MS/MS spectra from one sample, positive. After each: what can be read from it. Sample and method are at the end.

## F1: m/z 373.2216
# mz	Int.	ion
67.055	0.17	C5H7+
69.071	0.13	C5H9+
81.070	0.23	C6H9+
95.086	0.34	C7H11+
107.086	0.23	C8H11+
109.101	1.00	C8H13+
119.086	0.30	C9H11+
123.080	0.14	C8H11O+
133.101	0.20	C10H13+
135.117	0.86	C10H15+
137.096	0.16	C9H13O+
175.148	0.31	C13H19+
193.158	0.40	C13H21O+
211.169	0.43	C13H23O2+
Interpretation: Ion C19H33O7+, likely [M+H]+ of C19H32O7; structure open. Class: Fatty Acyls. CE 27.5.
Possible structures for C19H32O7 [M+H]+ (probability): 0.12 CC1=CC(=O)CC(C)(C)C1CCC(C)OC1OC(CO)C(O)C(O)C1O; 0.88 something else

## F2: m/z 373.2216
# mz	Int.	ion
67.055	0.17	C5H7+
69.070	0.15	C5H9+
81.070	0.21	C6H9+
95.086	0.36	C7H11+
107.086	0.27	C8H11+
109.101	1.00	C8H13+
119.086	0.33	C9H11+
123.080	0.15	C8H11O+
133.101	0.23	C10H13+
135.117	0.91	C10H15+
137.096	0.16	C9H13O+
175.148	0.33	C13H19+
193.158	0.39	C13H21O+
211.169	0.39	C13H23O2+
Interpretation: Ion C19H33O7+, likely [M+H]+ of C19H32O7; structure open. Class: Fatty Acyls. CE 27.5.
Possible structures for C19H32O7 [M+H]+ (probability): 0.12 CC1=CC(=O)CC(C)(C)C1CCC(C)OC1OC(CO)C(O)C(O)C1O; 0.88 something else

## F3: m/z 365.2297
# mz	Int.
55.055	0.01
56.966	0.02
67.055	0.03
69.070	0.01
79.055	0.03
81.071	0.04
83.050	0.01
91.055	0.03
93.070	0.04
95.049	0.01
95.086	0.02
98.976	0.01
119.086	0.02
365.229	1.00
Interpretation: Fragments with one fitting formula: 119.086 C9H11+, 95.086 C7H11+, 95.049 C6H7O+, 93.070 C7H9+, 91.055 C7H7+, 83.050 C5H7O+, 81.071 C6H9+, 79.055 C6H7+, 69.070 C5H9+, 67.055 C5H7+. Commonly read as 91.055 (benzyl or tropylium), though other structures fit. Formula candidates: C19H34NaO5+, score 0.16. CE 27.5.

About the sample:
Organism listed for the study: Prunus persica
Acquired on: Q Exactive
Project: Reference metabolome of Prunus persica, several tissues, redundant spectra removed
